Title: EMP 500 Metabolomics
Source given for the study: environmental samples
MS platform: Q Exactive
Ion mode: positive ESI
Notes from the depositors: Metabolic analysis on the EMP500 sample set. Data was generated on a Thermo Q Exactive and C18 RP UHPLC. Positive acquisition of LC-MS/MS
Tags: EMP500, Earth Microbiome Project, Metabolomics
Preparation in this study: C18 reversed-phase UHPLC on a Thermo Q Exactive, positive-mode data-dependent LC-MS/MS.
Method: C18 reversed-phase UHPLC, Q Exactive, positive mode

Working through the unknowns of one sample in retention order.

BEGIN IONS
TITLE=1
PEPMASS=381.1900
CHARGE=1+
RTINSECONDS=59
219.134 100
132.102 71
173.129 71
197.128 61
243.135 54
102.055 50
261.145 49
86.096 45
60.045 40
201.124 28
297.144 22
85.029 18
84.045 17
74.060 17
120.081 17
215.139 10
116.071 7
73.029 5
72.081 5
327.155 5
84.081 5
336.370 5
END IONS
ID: By mass alone: 173.129 C8H17N2O2+, 132.102 C6H14NO2+, 120.081 C8H10N+, 116.071 C5H10NO2+, 102.055 C4H8NO2+, 86.096 C5H12N+, 85.029 C4H5O2+, 84.081 C5H10N+, 84.045 C4H6NO+, 74.060 C3H8NO+, 73.029 C3H5O2+, 72.081 C4H10N+, 60.045 C2H6NO+. Often a marker: 120.081 (phenylalanine immonium), 86.096 (leucine or isoleucine immonium), 84.045 (glutamate or glutamine fragment); isomers are possible. Formula: undetermined. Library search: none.

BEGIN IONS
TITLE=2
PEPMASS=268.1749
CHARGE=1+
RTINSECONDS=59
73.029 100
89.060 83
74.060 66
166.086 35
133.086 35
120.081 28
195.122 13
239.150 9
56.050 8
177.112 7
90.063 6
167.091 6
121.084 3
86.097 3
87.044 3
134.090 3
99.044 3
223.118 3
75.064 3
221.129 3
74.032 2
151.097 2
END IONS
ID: Likely formula C11H25NO6 ([M+H]+, ion C11H26NO6+).
Assigned peaks: 239.150 C10H23O6+ (CH3N lost) | 195.122 C8H19O5+ (C3H7NO lost) | 177.112 C8H17O4+ (C3H9NO2 lost) | 166.086 C9H12NO2+ | 133.086 C6H13O3+ | 120.081 C8H10N+ | 89.060 C4H9O2+ | 74.060 C3H8NO+ | 73.029 C3H5O2+ | 56.050 C3H6N+
Possible structures for C11H25NO6 [M+H]+ (probability): NCOCCOCCOCCOCCOCCO (in silico) (0.17) | something else (0.83)

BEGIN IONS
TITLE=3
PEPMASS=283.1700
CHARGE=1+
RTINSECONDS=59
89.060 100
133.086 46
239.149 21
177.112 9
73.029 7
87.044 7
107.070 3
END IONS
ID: By mass alone: 89.060 C4H9O2+, 87.044 C4H7O2+, 73.029 C3H5O2+. Often a marker: 89.060 (polyethylene glycol unit); isomers are possible. Formula: undetermined. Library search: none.

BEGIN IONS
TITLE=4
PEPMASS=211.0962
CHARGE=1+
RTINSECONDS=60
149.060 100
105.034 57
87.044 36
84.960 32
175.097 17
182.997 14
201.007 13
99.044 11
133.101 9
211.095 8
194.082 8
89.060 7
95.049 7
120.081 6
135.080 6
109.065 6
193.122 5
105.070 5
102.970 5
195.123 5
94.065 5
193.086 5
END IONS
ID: [M+H]+ of C11H14O4; a weak lead is 2-(2-Hydroxyethoxy)ethyl benzoate, O=C(OCCOCCO)c1ccccc1 or something close to it. Likely class: Benzene and substituted derivatives.
Assigned peaks: 211.095 C11H15O4+ (precursor) | 193.086 C11H13O3+ (H2O lost) | 149.060 C9H9O2+ (C2H6O2 lost) | 135.080 C9H11O+ (C2H4O3 lost) | 133.101 C10H13+ (CH2O4 lost) | 109.065 C7H9O+ | 105.070 C8H9+ | 105.034 C7H5O+ | 99.044 C5H7O2+ | 95.049 C6H7O+ | 89.060 C4H9O2+ | 87.044 C4H7O2+
Possible structures for C11H14O4 [M+H]+ (probability): 2-(2-Hydroxyethoxy)ethyl benzoate, O=C(OCCOCCO)c1ccccc1 (0.41) | something else (0.59)

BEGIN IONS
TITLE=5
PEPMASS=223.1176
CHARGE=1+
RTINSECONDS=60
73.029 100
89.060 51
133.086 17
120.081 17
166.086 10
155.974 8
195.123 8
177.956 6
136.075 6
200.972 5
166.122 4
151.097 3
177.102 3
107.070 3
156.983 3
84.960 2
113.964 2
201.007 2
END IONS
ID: Tentative formulas, best first: C9H19O6+ 0.58. The first would be C9H18O6 as [M+H]+. Under C9H19O6+: fragment formulas: 195.123 C8H19O5+, 133.086 C6H13O3+, 89.060 C4H9O2+, 73.029 C3H5O2+. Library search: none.

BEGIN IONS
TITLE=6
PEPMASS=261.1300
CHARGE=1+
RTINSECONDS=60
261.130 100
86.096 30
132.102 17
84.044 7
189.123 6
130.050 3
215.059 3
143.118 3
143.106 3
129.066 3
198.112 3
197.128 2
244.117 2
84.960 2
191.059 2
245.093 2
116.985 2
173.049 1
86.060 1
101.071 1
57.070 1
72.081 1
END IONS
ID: By mass alone: 129.066 C5H9N2O2+. Tentative formulas, best first: C8H17N6O4+ 0.09. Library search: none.

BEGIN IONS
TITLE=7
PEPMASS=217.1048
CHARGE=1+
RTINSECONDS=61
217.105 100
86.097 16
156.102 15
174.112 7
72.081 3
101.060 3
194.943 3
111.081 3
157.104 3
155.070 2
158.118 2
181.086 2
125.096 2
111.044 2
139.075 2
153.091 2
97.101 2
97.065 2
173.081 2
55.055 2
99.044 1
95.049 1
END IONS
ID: Best ion formula, uncertain: C9H14N4NaO+. This scan alone may not settle the call.

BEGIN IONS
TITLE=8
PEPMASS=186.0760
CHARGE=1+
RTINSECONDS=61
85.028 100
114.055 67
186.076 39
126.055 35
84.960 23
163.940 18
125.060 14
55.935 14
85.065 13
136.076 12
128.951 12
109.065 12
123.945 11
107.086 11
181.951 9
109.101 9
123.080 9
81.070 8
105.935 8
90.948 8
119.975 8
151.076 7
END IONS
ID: Best ion formula, uncertain: C8H12NO4+.
Assigned peaks: 186.076 C8H12NO4+ (precursor) | 126.055 C6H8NO2+ (C2H4O2 lost) | 125.060 C7H9O2+ (CH3NO2 lost) | 114.055 C5H8NO2+ (C3H4O2 lost) | 109.065 C7H9O+ (CH3NO3 lost) | 85.065 C5H9O+ | 85.028 C4H5O2+ | 81.070 C6H9+

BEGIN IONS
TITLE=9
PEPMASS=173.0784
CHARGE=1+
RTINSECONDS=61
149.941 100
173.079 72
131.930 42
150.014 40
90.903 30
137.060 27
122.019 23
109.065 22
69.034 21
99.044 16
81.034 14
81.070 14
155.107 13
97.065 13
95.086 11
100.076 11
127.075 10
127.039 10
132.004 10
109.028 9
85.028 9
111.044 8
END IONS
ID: Best ion formula, uncertain: C6H14NaO4+. Some main peaks are unassigned, so the spectrum may be mixed.

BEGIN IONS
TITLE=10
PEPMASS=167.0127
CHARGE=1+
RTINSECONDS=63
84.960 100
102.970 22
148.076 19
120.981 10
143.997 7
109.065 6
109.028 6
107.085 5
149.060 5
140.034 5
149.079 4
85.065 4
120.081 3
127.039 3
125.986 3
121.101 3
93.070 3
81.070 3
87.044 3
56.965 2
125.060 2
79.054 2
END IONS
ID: Probably not a sample metabolite as such: calcium adduct ion, CaC5H7N2O2+.

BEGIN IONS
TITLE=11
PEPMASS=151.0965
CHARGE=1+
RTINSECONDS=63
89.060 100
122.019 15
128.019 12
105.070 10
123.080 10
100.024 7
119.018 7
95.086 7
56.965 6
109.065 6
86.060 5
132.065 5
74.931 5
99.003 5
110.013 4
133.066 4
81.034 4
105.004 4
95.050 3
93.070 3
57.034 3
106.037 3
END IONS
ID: [M+H]+ of C6H14O4; best candidate, uncertain: Triethylene glycol, OCCOCCOCCO.
Assigned peaks: 89.060 C4H9O2+ (C2H6O2 lost)
Possible structures for C6H14O4 [M+H]+ (probability): Triethylene glycol, OCCOCCOCCO (0.53) | something else (0.47)

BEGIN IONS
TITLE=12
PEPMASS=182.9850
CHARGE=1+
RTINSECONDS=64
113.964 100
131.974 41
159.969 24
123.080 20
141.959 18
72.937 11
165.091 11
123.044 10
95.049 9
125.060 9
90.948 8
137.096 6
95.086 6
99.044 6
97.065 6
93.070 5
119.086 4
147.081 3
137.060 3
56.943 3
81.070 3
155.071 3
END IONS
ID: Probably not a sample metabolite as such: iron adduct ion, FeC5H7N2O2+. This scan alone may not settle the call.

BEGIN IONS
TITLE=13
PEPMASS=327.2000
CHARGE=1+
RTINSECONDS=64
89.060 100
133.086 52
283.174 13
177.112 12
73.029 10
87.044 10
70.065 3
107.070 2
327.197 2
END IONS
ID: Likely heptaethylene glycol, OCCOCCOCCOCCOCCOCCOCCO (C14H30O8, [M+H]+).
Assigned peaks: 283.174 C12H27O7+ (C2H4O lost) | 177.112 C8H17O4+ from *CCOCCOCCOCCO | 133.086 C6H13O3+ from *CCOCCOCCO | 89.060 C4H9O2+ from *CCOCCO | 87.044 C4H7O2+ | 73.029 C3H5O2+
Possible structures for C14H30O8 [M+H]+ (probability): heptaethylene glycol, OCCOCCOCCOCCOCCOCCOCCO (0.74) | something else (0.26)

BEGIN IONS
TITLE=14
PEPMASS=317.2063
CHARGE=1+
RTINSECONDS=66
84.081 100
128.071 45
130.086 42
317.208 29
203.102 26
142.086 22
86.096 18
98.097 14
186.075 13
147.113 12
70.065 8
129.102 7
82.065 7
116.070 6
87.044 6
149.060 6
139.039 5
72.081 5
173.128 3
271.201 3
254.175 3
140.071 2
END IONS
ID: Likely formula C15H28N2O5 ([M+H]+, ion C15H29N2O5+). Likely class: Carboxylic acids and derivatives.
Assigned peaks: 317.208 C15H29N2O5+ (precursor) | 203.102 C8H15N2O4+ | 186.075 C8H12NO4+ | 149.060 C9H9O2+ | 147.113 C6H15N2O2+ | 142.086 C7H12NO2+ | 139.039 C7H7O3+ | 130.086 C6H12NO2+ | 129.102 C6H13N2O+ | 128.071 C6H10NO2+ | 116.070 C5H10NO2+ | 98.097 C6H12N+ | 87.044 C4H7O2+ | 86.096 C5H12N+ | 84.081 C5H10N+ | 82.065 C5H8N+ | 72.081 C4H10N+ | 70.065 C4H8N+

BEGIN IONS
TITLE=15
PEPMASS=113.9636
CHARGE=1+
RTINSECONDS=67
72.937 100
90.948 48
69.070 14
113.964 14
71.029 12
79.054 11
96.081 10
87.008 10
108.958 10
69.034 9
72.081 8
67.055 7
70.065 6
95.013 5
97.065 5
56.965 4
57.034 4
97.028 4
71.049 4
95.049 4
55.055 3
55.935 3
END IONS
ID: Probably not a sample metabolite as such: iron adduct ion, FeC2H4NO+.

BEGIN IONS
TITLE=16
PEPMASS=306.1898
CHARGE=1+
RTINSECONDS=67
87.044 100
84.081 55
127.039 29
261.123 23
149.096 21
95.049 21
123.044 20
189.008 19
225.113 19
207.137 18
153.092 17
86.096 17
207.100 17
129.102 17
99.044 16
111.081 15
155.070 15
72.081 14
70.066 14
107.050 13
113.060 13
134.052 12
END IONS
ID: Best ion formula, uncertain: C14H28NO6+. This scan alone may not settle the call.
Assigned peaks: 225.113 C12H17O4+ (C2H11NO2 lost) | 207.137 C13H19O2+ (CH9NO4 lost) | 155.070 C8H11O3+ | 153.092 C9H13O2+ | 149.096 C10H13O+ | 127.039 C6H7O3+ | 123.044 C7H7O2+ | 113.060 C6H9O2+ | 111.081 C7H11O+ | 107.050 C7H7O+ | 99.044 C5H7O2+ | 95.049 C6H7O+ | 87.044 C4H7O2+ | 86.096 C5H12N+ | 84.081 C5H10N+ | 72.081 C4H10N+ | 70.066 C4H8N+

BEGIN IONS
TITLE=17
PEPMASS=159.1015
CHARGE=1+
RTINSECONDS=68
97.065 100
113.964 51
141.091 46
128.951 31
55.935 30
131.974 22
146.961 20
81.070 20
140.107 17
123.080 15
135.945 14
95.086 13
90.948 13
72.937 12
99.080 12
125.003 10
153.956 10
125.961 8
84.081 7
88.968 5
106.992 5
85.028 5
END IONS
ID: Likely formula C8H14O3 ([M+H]+, ion C8H15O3+). Some main peaks are unassigned, so the spectrum may be mixed.

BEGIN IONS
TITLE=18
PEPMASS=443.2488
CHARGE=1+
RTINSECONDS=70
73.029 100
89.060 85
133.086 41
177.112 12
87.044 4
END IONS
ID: Likely formula C19H38O11 ([M+H]+, ion C19H39O11+).
Assigned peaks: 177.112 C8H17O4+ | 133.086 C6H13O3+ | 89.060 C4H9O2+ | 73.029 C3H5O2+
Possible structures for C19H38O11 [M+H]+ (probability): O=COCCOCCOCCOCCOCCOCCOCCOCCOCCO (in silico) (0.17) | O=C(O)CCOCCOCCOCCOCCOCCOCCOCCOCCO (0.05) | something else (0.78)

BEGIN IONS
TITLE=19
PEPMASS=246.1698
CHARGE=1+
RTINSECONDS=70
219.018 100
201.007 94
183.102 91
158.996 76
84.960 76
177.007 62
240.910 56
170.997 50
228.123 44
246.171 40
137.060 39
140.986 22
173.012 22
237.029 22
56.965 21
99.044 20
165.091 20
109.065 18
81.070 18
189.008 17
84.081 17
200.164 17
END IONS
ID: Best ion formula, uncertain: C12H24NO4+. Some main peaks are unassigned, so the spectrum may be mixed.

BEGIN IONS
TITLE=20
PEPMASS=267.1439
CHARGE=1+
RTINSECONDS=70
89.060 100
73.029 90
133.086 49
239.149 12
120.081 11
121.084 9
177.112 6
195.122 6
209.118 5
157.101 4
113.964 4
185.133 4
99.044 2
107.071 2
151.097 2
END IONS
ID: Losses from the precursor: CO to 239.149. Tentative formulas, best first: C11H23O7+ 0.66. The first would be C11H22O7 as [M+H]+. Under C11H23O7+: fragment formulas: 239.149 C10H23O6+, 195.122 C8H19O5+, 177.112 C8H17O4+, 133.086 C6H13O3+, 89.060 C4H9O2+, 73.029 C3H5O2+. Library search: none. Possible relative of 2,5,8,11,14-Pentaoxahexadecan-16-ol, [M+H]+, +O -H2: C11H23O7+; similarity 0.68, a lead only.

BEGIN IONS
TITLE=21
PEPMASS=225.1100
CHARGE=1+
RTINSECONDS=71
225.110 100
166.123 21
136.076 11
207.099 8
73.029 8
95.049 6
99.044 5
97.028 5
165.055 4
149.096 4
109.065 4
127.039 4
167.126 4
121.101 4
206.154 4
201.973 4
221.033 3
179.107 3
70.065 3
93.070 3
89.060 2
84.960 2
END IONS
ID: Losses from the precursor: H2O to 207.099. By mass alone: 121.101 C9H13+, 99.044 C5H7O2+, 89.060 C4H9O2+, 73.029 C3H5O2+, 70.065 C4H8N+. Formula: undetermined. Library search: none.

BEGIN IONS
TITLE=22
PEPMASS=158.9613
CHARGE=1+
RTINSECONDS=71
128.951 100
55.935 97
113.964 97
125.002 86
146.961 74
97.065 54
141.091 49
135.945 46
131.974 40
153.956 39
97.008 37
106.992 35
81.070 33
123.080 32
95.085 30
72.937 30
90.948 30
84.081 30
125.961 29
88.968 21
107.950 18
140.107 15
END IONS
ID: Reads as inorganic or metal-containing ion.
